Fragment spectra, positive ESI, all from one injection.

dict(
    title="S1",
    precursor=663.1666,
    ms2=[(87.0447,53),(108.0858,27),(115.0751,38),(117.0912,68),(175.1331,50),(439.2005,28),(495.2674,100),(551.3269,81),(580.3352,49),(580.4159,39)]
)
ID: Small ions: 117.0912 C6H13O2+, 87.0447 C4H7O2+. The spectrum may be mixed. It comes off at 289 s. Energy setting: 25.

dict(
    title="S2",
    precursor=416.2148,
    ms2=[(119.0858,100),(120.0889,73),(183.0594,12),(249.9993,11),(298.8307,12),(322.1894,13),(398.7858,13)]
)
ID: Tentative composition C24H31O6+. The selected precursor is its M+1 isotope peak. It comes off at 294 s. Energy setting: 25.

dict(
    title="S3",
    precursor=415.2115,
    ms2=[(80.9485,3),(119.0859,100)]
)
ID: Tentative composition C24H31O6+. It comes off at 294 s. Energy setting: 25.
Peaks: 119.0859 C9H11+
Structure candidates, most likely first: 30% Schizandrin, COc1cc2c(c(OC)c1OC)-c1c(cc(OC)c(OC)c1OC)CC(C)(O)C(C)C2 as [M+H-H2O]+; 6% Dimethyldibenzylidene sorbitol, Cc1ccc(C2OC3COC(c4ccc(C)c(C)c4)OC3C(C(O)CO)O2)cc1C as [M+H]+; 4% CCc1ccc(C2OC3COC(c4ccc(CC)cc4)OC3C(C(O)CO)O2)cc1 as [M+H]+; 60% none of these

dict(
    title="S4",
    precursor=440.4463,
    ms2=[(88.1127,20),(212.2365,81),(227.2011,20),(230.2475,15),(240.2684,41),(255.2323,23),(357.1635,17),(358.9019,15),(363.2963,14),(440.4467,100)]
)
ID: Tentative composition C28H58NO2+. This scan alone may not settle the call. It comes off at 295 s. Energy setting: 25.

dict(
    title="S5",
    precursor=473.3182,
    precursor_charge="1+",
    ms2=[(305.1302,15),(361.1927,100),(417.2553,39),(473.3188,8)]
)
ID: C29H46O3P+; most likely C29H45O3P as [M+H]+. No structure assigned. It comes off at 296 s. Energy setting: 25.

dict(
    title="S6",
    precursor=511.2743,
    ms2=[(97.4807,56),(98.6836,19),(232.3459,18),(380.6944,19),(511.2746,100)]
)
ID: Tentative composition C29H45KO3P+. Another ion of the same compound would help confirm this. Much of the strong signal is not assigned to this ion. It comes off at 297 s. Energy setting: 25.

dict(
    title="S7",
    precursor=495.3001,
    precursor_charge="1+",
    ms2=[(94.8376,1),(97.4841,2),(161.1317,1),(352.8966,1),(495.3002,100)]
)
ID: Tentative composition C29H45NaO3P+. Another ion of the same compound would help confirm this. It comes off at 298 s. Energy setting: 25.

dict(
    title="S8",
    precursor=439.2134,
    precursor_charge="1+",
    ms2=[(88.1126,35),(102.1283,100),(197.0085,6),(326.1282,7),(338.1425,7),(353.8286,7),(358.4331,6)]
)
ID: Small ions: 102.1283 C6H16N+, 88.1126 C5H14N+. It comes off at 298 s. Energy setting: 25.

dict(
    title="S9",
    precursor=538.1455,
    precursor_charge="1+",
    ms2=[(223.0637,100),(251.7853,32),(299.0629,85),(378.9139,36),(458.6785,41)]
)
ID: Likely siloxane background ion. This scan alone may not settle the call. It comes off at 299 s. Energy setting: 25.

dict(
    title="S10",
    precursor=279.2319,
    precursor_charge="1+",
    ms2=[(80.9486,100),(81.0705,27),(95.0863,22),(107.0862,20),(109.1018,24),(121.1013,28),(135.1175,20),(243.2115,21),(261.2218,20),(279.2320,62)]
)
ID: Composition C18H31O2+; not identified further. The spectrum may be mixed. It comes off at 299 s. Energy setting: 25.
Peaks: 279.2320 precursor; 261.2218 C18H29O+ (loss of H2O); 243.2115 C18H27+ (loss of 2 H2O); 135.1175 C10H15+; 121.1013 C9H13+; 109.1018 C8H13+; 107.0862 C8H11+; 95.0863 C7H11+; 81.0705 C6H9+

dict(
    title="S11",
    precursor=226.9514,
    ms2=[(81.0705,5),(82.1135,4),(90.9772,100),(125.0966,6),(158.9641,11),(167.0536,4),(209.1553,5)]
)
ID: Probably not a sample metabolite as such: salt cluster ion, C3HO4F3Na3+. It comes off at 301 s. Energy setting: 25.

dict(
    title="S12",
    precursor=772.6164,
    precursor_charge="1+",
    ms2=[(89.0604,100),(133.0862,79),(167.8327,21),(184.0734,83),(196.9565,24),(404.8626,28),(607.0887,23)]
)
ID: Small ions: 133.0862 C6H13O3+, 89.0604 C4H9O2+. Possible markers: 133.0862 (polyethylene glycol unit), 89.0604 (polyethylene glycol unit). It comes off at 303 s. Energy setting: 25.

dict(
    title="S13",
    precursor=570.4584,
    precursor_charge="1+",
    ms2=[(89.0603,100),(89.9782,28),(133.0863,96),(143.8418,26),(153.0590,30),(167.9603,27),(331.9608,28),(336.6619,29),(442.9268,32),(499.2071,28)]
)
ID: Composition C29H64NO9+; not identified further. This scan alone may not settle the call. It comes off at 304 s. Energy setting: 25.

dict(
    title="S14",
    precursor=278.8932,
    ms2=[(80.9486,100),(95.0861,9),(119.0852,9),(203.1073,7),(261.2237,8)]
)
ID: Likely inorganic or metal-containing ion. This scan alone may not settle the call. The spectrum may be mixed. It comes off at 308 s. Energy setting: 25.

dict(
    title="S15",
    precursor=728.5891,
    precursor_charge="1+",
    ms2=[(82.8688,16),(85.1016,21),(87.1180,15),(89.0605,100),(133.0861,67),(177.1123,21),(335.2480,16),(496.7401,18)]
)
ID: Tentatively CCCCCCCCCCCCCCCCCCOCCOCCOCCOCCOCCOCCOCCOCCOCCOCCO or a related isomer (C38H78O11, [M+NH4]+). Likely class: Organooxygen compounds. It comes off at 311 s. Energy setting: 25.
Peaks: 335.2480 C20H33NO3+•; 87.1180 C6H15+; 85.1016 C6H13+
Structure candidates for C38H78O11 [M+NH4]+, most likely first: 58% CCCCCCCCCCCCCCCCCCOCCOCCOCCOCCOCCOCCOCCOCCOCCOCCO; 42% none of these

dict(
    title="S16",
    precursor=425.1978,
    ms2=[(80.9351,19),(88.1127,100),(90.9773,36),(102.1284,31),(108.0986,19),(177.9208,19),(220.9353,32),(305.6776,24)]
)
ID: Small ions: 102.1284 C6H16N+, 88.1127 C5H14N+. The spectrum may be mixed. It comes off at 311 s. Energy setting: 25.

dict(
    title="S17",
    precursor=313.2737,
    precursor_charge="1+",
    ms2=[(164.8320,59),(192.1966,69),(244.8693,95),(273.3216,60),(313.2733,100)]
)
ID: Tentative composition C19H37O3+. This scan alone may not settle the call. Much of the strong signal is not assigned to this ion. It comes off at 313 s. Energy setting: 25.

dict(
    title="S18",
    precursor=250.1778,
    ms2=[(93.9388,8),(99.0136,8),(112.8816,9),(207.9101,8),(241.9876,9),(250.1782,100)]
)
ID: Composition C13H25NNaO2+; not identified further. Another ion of the same compound would help confirm this. It comes off at 313 s. Energy setting: 25.

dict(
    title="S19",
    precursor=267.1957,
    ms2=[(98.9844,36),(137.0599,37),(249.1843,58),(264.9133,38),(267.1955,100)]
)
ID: Composition C16H27O3+; not identified further. This scan alone may not settle the call. It comes off at 315 s. Energy setting: 25.

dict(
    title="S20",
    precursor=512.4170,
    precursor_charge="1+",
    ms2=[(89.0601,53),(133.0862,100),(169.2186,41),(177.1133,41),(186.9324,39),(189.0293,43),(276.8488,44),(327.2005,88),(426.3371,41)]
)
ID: Tentative composition C26H58NO8+. This scan alone may not settle the call. It comes off at 315 s. Energy setting: 25.

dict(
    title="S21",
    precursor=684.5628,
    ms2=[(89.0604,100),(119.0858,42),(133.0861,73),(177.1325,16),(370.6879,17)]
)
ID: Tentatively CCCCCCCCCCCCCCCCCCOCCOCCOCCOCCOCCOCCOCCOCCOCCO or a related isomer (C36H74O10, [M+NH4]+). This scan alone may not settle the call. It comes off at 316 s. Energy setting: 25.
Peaks: 119.0858 C9H11+
Structure candidates for C36H74O10 [M+NH4]+, most likely first: 30% CCCCCCCCCCCCCCCCCCOCCOCCOCCOCCOCCOCCOCCOCCOCCO; 70% none of these

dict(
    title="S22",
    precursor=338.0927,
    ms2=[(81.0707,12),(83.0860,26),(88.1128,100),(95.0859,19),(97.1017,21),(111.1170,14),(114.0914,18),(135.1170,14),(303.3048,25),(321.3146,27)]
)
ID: Small ions: 135.1170 C10H15+, 114.0914 C6H12NO+, 111.1170 C8H15+, 97.1017 C7H13+, 95.0859 C7H11+, 88.1128 C5H14N+, 83.0860 C6H11+, 81.0707 C6H9+. The spectrum may be mixed. It comes off at 316 s. Energy setting: 25.

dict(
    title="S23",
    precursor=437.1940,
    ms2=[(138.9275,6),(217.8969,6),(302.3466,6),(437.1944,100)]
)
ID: Tentative composition C24H30NaO6+. Another ion of the same compound would help confirm this. It comes off at 316 s. Energy setting: 25.

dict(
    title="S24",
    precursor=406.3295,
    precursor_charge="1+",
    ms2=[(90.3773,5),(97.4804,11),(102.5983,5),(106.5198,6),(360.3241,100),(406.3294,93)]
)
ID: Tentative composition C23H45NNaO3+. This scan alone may not settle the call. It comes off at 317 s. Energy setting: 25.
Peaks: 406.3294 precursor; 360.3241 C22H43NNaO+ (loss of CH2O2)
Structure candidates for C23H45NO3 [M+Na]+, most likely first: 9% Serinolamide A, CCCCCCCCCCCCCC=CCCC(=O)N(C)C(CO)COC; 3% 11-(dodecanoylamino)undecanoic acid, CCCCCCCCCCCC(=O)NCCCCCCCCCCC(=O)O; 88% none of these

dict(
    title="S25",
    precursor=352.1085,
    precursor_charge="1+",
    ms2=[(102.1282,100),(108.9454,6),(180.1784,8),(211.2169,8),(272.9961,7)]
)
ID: Small ions: 102.1282 C6H16N+. Candidate ion formulas, none certain: C9H22NO13+, score 0.60. It comes off at 318 s. Energy setting: 25.

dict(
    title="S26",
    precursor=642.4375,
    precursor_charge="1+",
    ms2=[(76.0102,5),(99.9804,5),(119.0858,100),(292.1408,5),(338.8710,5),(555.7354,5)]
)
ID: Small ions: 119.0858 C9H11+. Candidate ion formulas, none certain: C38H60NO7+, score 0.31. It comes off at 318 s. Energy setting: 25.

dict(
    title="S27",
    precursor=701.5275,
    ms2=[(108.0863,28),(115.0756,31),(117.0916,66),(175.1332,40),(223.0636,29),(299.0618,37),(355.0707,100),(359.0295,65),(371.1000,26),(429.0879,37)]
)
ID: Small ions: 117.0916 C6H13O2+, 115.0756 C6H11O2+. The spectrum may be mixed. It comes off at 319 s. Energy setting: 25.

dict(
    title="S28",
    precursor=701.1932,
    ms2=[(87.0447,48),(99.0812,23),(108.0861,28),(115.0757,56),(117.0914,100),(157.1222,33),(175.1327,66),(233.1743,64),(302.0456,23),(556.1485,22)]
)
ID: Candidate ion formulas, none certain: C37H36BrF2N4O3+, score 0.56; C34H37BrF3N4O4+, score 0.43. The first would be C37H35BrF2N4O3 as [M+H]+. If C37H36BrF2N4O3+: fragment formulas: 556.1485 C33H29BrF2N+, 157.1222 C9H17O2+, 117.0914 C6H13O2+, 115.0757 C6H11O2+, 99.0812 C6H11O+, 87.0447 C4H7O2+. The spectrum may be mixed. It comes off at 319 s. Energy setting: 25.

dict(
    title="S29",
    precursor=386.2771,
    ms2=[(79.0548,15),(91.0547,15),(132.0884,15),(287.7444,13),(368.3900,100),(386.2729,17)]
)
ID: Composition C25H37O3+; not identified further. The selected precursor is its M+1 isotope peak. The spectrum may be mixed. It comes off at 319 s. Energy setting: 25.

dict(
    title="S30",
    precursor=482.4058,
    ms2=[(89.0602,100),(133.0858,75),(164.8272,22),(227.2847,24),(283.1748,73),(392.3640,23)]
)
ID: C25H56NO7+; most likely C25H52O7 as [M+NH4]+. No structure assigned. Likely class: Organooxygen compounds. This scan alone may not settle the call. It comes off at 320 s. Energy setting: 25.
Structure candidates for C25H52O7 [M+NH4]+, most likely first: 25% CCCCCCCCCCCCCOCCOCCOCCOCCOCCOCCO; 5% CCCCCCCCCCCC(C)OCCOCCOCCOCCOCCOCCO (in silico); 70% none of these

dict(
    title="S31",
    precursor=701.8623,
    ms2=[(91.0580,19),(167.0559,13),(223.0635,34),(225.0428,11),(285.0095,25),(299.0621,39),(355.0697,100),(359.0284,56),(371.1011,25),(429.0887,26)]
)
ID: Likely siloxane background ion. The spectrum may be mixed. It comes off at 320 s. Energy setting: 25.

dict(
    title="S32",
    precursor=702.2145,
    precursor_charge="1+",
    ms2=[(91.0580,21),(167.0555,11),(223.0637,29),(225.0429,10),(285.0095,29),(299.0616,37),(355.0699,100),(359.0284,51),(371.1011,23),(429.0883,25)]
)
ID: Likely siloxane background ion. It comes off at 321 s. Energy setting: 25.

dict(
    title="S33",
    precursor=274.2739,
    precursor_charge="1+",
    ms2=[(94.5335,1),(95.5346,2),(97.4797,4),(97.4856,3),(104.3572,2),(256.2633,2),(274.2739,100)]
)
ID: Composition C16H36NO2+; not identified further. This scan alone may not settle the call. It comes off at 321 s. Energy setting: 25.

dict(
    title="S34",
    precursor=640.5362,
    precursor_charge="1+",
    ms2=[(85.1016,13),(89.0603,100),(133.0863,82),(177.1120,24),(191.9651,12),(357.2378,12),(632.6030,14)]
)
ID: Tentatively CCCCCCCCCCCCCCCCCCOCCOCCOCCOCCOCCOCCOCCOCCO or a related isomer (C34H70O9, [M+NH4]+). Likely class: Organooxygen compounds. It comes off at 322 s. Energy setting: 25.
Peaks: 85.1016 C6H13+
Structure candidates for C34H70O9 [M+NH4]+, most likely first: 66% CCCCCCCCCCCCCCCCCCOCCOCCOCCOCCOCCOCCOCCOCCO; 34% none of these

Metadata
Instrument: Thermo Q Exactive Orbitrap
Method: positive ion mode
Run type: pooled QC
This injection: sample source: Renal cancer cells (RCC4) Factor Value[Ion; material: Renal cancer cells (RCC4); chromatography: Reversed phase; ACQUITY UPLC CSH C18 (150 x 2.1mm,1.7um)
Project: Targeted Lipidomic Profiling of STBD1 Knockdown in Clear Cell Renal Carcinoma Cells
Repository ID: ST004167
